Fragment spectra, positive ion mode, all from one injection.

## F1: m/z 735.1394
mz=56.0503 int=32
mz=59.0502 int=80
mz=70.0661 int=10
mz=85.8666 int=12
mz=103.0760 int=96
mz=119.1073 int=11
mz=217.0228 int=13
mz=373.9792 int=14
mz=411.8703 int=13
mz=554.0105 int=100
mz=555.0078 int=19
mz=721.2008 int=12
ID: Unknown. Retention time: 845 s. Energy setting: 30.

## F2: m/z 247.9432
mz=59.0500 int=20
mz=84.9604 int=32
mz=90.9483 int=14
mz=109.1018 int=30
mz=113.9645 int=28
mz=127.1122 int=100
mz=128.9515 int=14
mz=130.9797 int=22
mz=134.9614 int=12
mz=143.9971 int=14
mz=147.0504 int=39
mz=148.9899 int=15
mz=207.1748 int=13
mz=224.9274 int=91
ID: Probably not a sample metabolite as such: iron adduct ion, FeC6H8O5S+. Retention time: 877 s. Energy setting: 30.

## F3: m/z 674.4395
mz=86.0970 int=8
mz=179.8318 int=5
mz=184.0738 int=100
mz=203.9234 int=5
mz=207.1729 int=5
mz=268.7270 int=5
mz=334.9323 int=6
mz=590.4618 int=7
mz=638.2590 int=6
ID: Probably PS 29:1, C35H66NO10P, as [M+H-H2O]+. Retention time: 899 s. Energy setting: 30.
Annotated peaks: 184.0738 C5H15NO4P+; 86.0970 C5H12N+

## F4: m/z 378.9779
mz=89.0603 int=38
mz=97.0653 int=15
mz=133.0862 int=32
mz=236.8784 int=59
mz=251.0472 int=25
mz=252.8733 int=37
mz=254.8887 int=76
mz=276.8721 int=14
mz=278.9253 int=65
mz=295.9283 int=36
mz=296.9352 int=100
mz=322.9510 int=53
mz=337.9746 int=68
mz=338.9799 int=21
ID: Likely inorganic or metal-containing ion. The spectrum may be mixed. Retention time: 807 s. Energy setting: 30.

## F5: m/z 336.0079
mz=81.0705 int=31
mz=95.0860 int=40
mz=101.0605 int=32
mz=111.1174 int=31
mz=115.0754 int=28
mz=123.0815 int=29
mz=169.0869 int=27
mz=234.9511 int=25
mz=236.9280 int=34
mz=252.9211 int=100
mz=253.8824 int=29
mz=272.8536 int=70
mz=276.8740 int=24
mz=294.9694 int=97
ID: Likely metal adduct ion. The spectrum may be mixed. Retention time: 877 s. Energy setting: 30.

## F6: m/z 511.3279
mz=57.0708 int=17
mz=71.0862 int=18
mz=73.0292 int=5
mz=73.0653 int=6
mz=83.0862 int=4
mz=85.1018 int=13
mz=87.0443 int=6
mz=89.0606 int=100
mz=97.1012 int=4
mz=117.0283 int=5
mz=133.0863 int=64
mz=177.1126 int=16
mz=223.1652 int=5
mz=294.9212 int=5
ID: Unassigned. Retention time: 787 s. Energy setting: 30.

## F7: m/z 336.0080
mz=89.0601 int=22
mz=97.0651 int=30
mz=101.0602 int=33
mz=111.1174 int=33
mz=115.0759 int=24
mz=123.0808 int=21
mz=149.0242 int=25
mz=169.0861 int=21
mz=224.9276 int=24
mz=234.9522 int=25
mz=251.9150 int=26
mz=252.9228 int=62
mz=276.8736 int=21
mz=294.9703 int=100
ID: Likely metal adduct ion. The spectrum may be mixed. Retention time: 737 s. Energy setting: 30.

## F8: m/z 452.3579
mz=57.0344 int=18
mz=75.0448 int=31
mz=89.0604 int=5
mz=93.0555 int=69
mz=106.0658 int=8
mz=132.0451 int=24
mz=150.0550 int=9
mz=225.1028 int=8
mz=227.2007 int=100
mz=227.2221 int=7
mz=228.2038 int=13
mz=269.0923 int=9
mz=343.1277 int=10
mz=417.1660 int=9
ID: No annotation. The spectrum may be mixed. Retention time: 757 s. Energy setting: 30.

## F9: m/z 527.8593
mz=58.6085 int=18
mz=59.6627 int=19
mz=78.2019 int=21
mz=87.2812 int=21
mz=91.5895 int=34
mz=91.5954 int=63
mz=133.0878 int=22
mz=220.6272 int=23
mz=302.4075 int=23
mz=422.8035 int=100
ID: Likely inorganic or metal-containing ion. This scan alone may not settle the call. Retention time: 851 s. Energy setting: 30.

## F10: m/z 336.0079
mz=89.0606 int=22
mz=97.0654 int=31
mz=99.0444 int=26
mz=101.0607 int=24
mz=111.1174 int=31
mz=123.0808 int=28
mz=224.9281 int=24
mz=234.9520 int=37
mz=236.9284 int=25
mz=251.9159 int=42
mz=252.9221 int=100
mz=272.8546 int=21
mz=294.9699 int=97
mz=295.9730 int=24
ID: Likely metal adduct ion. The spectrum may be mixed. Retention time: 777 s. Energy setting: 30.

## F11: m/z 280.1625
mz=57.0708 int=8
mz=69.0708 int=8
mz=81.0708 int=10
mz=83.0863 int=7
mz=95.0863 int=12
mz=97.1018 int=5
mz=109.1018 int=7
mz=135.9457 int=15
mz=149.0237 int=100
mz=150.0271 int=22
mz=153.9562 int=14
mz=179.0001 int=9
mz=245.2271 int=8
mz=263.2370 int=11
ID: [M+H]+ of C16H22O4; a weak lead is Dibutyl phthalate, CCCCOC(=O)c1ccccc1C(=O)OCCCC or something close to it. The selected precursor is its M+1 isotope peak. The spectrum may be mixed. Retention time: 897 s. Energy setting: 30.

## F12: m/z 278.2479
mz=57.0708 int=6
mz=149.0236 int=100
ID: Tentative composition C18H32NO+. This spectrum alone may not be enough to confirm it. Much of the strong signal is not assigned to this ion. Retention time: 765 s. Energy setting: 30.

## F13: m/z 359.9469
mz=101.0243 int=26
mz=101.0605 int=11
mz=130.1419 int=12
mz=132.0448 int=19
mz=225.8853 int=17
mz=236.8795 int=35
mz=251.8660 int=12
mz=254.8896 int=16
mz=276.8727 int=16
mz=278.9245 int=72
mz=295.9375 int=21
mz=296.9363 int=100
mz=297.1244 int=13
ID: Likely inorganic or metal-containing ion. The spectrum may be mixed. Retention time: 853 s. Energy setting: 30.

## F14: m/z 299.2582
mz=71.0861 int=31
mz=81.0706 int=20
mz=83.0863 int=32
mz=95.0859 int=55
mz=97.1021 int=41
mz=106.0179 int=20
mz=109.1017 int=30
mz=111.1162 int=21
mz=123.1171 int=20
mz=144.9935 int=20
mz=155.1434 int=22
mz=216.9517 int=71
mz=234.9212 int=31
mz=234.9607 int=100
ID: The ion is C18H35O3+. Much of the strong signal is not assigned to this ion. Retention time: 787 s. Energy setting: 30.

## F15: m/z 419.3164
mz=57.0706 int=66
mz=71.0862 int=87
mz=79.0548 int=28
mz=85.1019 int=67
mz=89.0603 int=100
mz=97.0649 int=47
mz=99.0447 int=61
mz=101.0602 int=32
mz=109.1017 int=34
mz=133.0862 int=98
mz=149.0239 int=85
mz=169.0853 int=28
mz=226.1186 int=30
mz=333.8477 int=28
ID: Tentative composition C26H43O4+. Retention time: 733 s. Energy setting: 30.
Annotated peaks: 149.0239 C8H5O3+; 109.1017 C8H13+; 101.0602 C5H9O2+; 99.0447 C5H7O2+; 97.0649 C6H9O+; 85.1019 C6H13+; 79.0548 C6H7+; 71.0862 C5H11+; 57.0706 C4H9+

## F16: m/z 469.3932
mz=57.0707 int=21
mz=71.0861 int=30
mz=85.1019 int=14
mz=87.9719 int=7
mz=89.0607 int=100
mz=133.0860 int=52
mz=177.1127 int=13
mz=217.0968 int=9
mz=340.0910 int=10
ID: [M+NH4]+ of C24H50O7; a weak lead is Hexaethylene glycol monododecyl ether, CCCCCCCCCCCCOCCOCCOCCOCCOCCOCCO or something close to it. Likely class: Organooxygen compounds. The selected precursor is its M+1 isotope peak. Retention time: 795 s. Energy setting: 30.

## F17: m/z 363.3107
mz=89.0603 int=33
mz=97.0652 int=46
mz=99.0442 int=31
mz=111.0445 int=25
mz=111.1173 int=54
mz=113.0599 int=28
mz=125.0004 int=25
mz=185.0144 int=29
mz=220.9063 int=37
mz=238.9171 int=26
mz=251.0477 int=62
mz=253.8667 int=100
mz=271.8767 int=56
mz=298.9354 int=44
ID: The ion is C20H43O5+. This ion alone may not settle the call. Much of the strong signal is not assigned to this ion. Retention time: 815 s. Energy setting: 30.

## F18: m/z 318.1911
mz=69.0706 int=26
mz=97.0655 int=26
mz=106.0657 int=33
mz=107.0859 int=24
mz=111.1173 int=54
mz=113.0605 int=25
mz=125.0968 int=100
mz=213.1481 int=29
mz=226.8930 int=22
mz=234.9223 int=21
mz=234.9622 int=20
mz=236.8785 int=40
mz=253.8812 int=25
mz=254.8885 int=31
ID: Tentative composition C15H28NO6+. This spectrum alone may not be enough to confirm it. The spectrum may be mixed. Retention time: 845 s. Energy setting: 30.
Annotated peaks: 125.0968 C8H13O+; 113.0605 C6H9O2+; 111.1173 C8H15+; 107.0859 C8H11+; 97.0655 C6H9O+; 69.0706 C5H9+

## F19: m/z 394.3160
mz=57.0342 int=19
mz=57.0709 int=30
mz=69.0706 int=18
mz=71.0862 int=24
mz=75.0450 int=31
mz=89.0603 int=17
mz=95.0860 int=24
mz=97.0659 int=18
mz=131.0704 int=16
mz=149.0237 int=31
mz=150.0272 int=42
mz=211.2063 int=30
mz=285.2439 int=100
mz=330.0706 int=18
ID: Tentative composition C20H44NO6+. Retention time: 754 s. Energy setting: 30.
Possible structures for C20H40O6 [M+NH4]+ (probability): [3-(2,3-dihydroxypropoxy)-2-hydroxypropyl] tetradecanoate, CCCCCCCCCCCCCC(=O)OCC(O)COCC(O)CO 29%; none of these 71%
Annotated peaks: 285.2439 C17H33O3+; 211.2063 C14H27O+; 131.0704 C6H11O3+; 97.0659 C6H9O+; 95.0860 C7H11+; 89.0603 C4H9O2+; 75.0450 C3H7O2+; 71.0862 C5H11+; 69.0706 C5H9+; 57.0709 C4H9+; 57.0342 C3H5O+

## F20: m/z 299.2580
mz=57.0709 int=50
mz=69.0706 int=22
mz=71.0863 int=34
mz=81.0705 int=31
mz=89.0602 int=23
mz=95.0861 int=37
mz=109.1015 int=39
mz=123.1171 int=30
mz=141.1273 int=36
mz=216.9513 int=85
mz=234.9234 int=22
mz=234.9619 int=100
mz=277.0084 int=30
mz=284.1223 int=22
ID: Tentative composition C18H35O3+. Retention time: 759 s. Energy setting: 30.
Possible structures for C18H34O3 [M+H]+ (probability): FA 18:1+1O, CCCCCCCCC1OC1CCCCCCCC(=O)O 23%; 10-Oxooctadecanoic acid, CCCCCCCCC(=O)CCCCCCCCC(=O)O 6%; none of these 71%
Annotated peaks: 141.1273 C9H17O+; 123.1171 C9H15+; 109.1015 C8H13+; 95.0861 C7H11+; 81.0705 C6H9+; 71.0863 C5H11+; 69.0706 C5H9+; 57.0709 C4H9+

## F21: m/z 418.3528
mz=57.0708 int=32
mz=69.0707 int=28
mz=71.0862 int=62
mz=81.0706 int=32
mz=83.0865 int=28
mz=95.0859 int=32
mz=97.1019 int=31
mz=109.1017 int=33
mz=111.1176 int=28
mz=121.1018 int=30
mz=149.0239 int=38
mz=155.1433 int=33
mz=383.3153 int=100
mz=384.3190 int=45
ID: The ion is C23H48NO5+. Retention time: 858 s. Energy setting: 30.
Annotated peaks: 155.1433 C10H19O+; 121.1018 C9H13+; 111.1176 C8H15+; 109.1017 C8H13+; 97.1019 C7H13+; 95.0859 C7H11+; 83.0865 C6H11+; 81.0706 C6H9+; 71.0862 C5H11+; 69.0707 C5H9+; 57.0708 C4H9+

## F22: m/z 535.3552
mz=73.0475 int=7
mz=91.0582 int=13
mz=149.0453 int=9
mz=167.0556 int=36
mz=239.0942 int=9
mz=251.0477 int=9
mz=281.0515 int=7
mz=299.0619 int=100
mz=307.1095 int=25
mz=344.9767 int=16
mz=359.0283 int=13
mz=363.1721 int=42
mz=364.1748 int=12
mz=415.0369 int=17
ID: Likely siloxane background ion. Retention time: 889 s. Energy setting: 30.

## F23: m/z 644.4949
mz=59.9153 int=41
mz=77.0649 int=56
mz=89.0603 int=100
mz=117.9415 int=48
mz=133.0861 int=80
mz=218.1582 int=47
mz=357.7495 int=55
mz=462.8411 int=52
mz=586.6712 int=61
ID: Likely formula C32H66O11 ([M+NH4]+, ion C32H70NO11+). Much of the strong signal is not assigned to this ion. Retention time: 765 s. Energy setting: 30.

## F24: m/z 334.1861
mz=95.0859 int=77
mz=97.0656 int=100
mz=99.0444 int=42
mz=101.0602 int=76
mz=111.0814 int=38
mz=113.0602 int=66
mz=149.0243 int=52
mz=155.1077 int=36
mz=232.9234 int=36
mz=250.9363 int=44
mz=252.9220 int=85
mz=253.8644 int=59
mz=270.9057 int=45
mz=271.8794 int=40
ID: No confident match or formula. Retention time: 783 s. Energy setting: 30.

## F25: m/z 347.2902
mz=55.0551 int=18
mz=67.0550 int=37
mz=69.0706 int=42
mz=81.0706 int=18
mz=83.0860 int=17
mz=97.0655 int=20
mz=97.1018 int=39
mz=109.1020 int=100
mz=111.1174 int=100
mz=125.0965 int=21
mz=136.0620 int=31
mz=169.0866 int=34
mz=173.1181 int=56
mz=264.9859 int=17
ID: Unknown. Retention time: 789 s. Energy setting: 30.

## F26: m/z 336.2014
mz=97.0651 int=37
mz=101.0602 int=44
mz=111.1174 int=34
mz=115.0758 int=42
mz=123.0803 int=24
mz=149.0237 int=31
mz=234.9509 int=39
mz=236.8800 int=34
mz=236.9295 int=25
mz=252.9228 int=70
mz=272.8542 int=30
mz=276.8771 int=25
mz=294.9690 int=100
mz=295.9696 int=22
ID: Tentative composition C15H30NO7+. This ion alone may not settle the call. Much of the strong signal is not assigned to this ion. The spectrum may be mixed. Retention time: 895 s. Energy setting: 30.

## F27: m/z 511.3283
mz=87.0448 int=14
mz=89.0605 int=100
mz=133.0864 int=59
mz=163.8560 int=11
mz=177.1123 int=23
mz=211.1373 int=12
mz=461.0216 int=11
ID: No confident match or formula. Retention time: 811 s. Energy setting: 30.

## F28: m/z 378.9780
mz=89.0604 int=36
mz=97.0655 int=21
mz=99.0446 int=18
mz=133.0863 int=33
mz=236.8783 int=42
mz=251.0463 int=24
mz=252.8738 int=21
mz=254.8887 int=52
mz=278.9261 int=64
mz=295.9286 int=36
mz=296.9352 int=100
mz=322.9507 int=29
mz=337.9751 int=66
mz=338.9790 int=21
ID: Likely inorganic or metal-containing ion. The spectrum may be mixed. Retention time: 853 s. Energy setting: 30.

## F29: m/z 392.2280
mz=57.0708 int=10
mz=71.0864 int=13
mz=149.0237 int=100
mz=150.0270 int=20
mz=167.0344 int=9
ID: Tentative composition C18H34NO8+. This spectrum alone may not be enough to confirm it. The spectrum may be mixed. Retention time: 881 s. Energy setting: 30.
Annotated peaks: 167.0344 C8H7O4+; 149.0237 C8H5O3+; 71.0864 C5H11+; 57.0708 C4H9+

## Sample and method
Organism listed for the study: Reticulitermes speratus
Instrument: Q Exactive
Sample: tissue: King food; organism: Reticulitermes speratus; isolate: KF_MT552
